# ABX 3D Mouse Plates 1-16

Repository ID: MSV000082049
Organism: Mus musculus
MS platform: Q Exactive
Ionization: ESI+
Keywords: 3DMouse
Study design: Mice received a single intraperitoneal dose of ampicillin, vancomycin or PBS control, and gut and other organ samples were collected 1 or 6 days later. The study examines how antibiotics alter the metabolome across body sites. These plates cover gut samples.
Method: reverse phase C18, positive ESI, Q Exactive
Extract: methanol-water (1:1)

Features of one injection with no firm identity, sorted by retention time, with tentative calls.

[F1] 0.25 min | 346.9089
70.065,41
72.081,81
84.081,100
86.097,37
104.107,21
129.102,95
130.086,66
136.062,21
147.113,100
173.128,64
Fragments with one fitting formula: 136.062 C5H6N5+, 130.086 C6H12NO2+, 129.102 C6H13N2O+, 104.107 C5H14NO+, 86.097 C5H12N+, 84.081 C5H10N+, 72.081 C4H10N+, 70.065 C4H8N+. Often a marker: 136.062 (protonated adenine), 104.107 (choline), 86.097 (leucine or isoleucine immonium); isomers are possible.

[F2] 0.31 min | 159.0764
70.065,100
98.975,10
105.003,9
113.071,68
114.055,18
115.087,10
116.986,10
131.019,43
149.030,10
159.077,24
C6H11N2O3+; most likely C6H10N2O3 as [M+H]+. No structure assigned.
Fragment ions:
- 159.077 C6H11N2O3+ (precursor)
- 115.087 C5H11N2O+ loss of CO2
- 114.055 C5H8NO2+ loss of CH3NO
- 113.071 C5H9N2O+ loss of CH2O2
- 70.065 C4H8N+ loss of C2H3NO3

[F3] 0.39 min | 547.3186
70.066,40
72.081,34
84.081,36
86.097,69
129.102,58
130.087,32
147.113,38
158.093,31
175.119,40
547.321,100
Best ion formula, uncertain: C22H43N8O8+. Another ion of the same compound would help confirm this.
Fragment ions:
- 547.321 C22H43N8O8+ (precursor)
- 175.119 C6H15N4O2+
- 158.093 C6H12N3O2+
- 147.113 C6H15N2O2+
- 130.087 C6H12NO2+
- 129.102 C6H13N2O+
- 86.097 C5H12N+
- 84.081 C5H10N+
- 72.081 C4H10N+
- 70.066 C4H8N+

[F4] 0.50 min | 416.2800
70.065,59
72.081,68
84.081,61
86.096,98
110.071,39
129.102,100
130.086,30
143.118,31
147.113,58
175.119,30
Fragments with one fitting formula: 147.113 C6H15N2O2+, 143.118 C7H15N2O+, 130.086 C6H12NO2+, 129.102 C6H13N2O+, 110.071 C5H8N3+, 86.096 C5H12N+, 84.081 C5H10N+, 72.081 C4H10N+, 70.065 C4H8N+. Often a marker: 110.071 (histidine immonium), 86.096 (leucine or isoleucine immonium), 84.081 (lysine or pipecolate immonium); isomers are possible.

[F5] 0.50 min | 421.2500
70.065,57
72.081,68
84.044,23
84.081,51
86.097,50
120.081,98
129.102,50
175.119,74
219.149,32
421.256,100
Fragments with one fitting formula: 129.102 C6H13N2O+, 120.081 C8H10N+, 86.097 C5H12N+, 84.081 C5H10N+, 84.044 C4H6NO+, 72.081 C4H10N+, 70.065 C4H8N+. Often a marker: 120.081 (phenylalanine immonium), 86.097 (leucine or isoleucine immonium), 84.081 (lysine or pipecolate immonium); isomers are possible.

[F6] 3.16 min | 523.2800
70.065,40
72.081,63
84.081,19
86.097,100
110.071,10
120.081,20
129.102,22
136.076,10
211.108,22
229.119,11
Candidate ion formulas, none certain: C30H39N2O6+, score 0.49. Fragments with one fitting formula: 136.076 C8H10NO+, 129.102 C6H13N2O+, 120.081 C8H10N+, 110.071 C5H8N3+, 86.097 C5H12N+, 84.081 C5H10N+, 72.081 C4H10N+, 70.065 C4H8N+. Often a marker: 120.081 (phenylalanine immonium), 86.097 (leucine or isoleucine immonium), 84.081 (lysine or pipecolate immonium); isomers are possible.

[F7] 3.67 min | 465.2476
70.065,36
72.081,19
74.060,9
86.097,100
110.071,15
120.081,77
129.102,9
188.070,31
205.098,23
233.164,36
C26H33N4O4+; most likely C26H32N4O4 as [M+H]+. No structure assigned.
Ranked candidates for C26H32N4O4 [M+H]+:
- CCC(C)C(NC(=O)C(N)Cc1ccccc1)C(=O)NC(Cc1c[nH]c2ccccc12)C(=O)O 0.30
- CCC(C)C(N)C(=O)NC(Cc1ccccc1)C(=O)NC(Cc1c[nH]c2ccccc12)C(=O)O 0.05
- none of these 0.65
Fragment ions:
- 233.164 C14H21N2O+
- 205.098 C11H13N2O2+
- 188.070 C11H10NO2+
- 129.102 C6H13N2O+
- 120.081 C8H10N+
- 110.071 C5H8N3+
- 86.097 C5H12N+
- 74.060 C3H8NO+
- 72.081 C4H10N+
- 70.065 C4H8N+

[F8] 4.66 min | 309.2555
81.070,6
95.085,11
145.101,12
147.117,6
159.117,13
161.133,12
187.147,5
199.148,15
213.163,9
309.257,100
Fragments with one fitting formula: 161.133 C12H17+, 159.117 C12H15+, 147.117 C11H15+, 145.101 C11H13+, 95.085 C7H11+, 81.070 C6H9+.
